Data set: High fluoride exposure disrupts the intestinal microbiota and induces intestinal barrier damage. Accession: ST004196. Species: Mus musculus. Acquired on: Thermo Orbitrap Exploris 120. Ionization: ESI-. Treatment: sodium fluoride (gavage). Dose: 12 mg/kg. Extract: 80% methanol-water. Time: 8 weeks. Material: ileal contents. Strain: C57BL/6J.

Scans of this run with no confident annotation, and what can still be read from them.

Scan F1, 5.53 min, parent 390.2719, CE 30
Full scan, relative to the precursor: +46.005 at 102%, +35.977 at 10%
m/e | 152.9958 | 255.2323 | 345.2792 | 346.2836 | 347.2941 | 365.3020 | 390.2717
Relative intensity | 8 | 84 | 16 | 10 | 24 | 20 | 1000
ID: Ion formula C24H37O4-; adduct and structure open. What was isolated is the M+1 isotope of that ion. Confidence 0.94.

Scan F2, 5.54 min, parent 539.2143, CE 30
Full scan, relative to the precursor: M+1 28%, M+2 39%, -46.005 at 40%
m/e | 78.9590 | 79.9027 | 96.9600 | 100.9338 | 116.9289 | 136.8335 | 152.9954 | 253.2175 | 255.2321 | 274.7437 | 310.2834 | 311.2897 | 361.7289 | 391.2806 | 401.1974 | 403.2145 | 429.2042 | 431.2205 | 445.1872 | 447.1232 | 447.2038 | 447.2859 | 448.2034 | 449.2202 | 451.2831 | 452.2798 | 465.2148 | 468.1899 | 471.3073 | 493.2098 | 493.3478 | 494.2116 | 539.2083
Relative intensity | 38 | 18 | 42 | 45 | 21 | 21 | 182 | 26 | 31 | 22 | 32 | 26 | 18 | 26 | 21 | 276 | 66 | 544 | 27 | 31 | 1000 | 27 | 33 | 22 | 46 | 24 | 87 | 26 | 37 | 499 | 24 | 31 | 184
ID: Formula candidates: C26H36ClN2O8- 0.12. Neutral losses: CH2O2 to 493.2098.

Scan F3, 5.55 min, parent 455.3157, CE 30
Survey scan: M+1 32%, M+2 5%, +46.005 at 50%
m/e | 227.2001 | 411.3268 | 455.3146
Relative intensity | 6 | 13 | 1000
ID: Likely formula C29H44O4 ([M-H]-, ion C29H43O4-). Confidence 0.81.
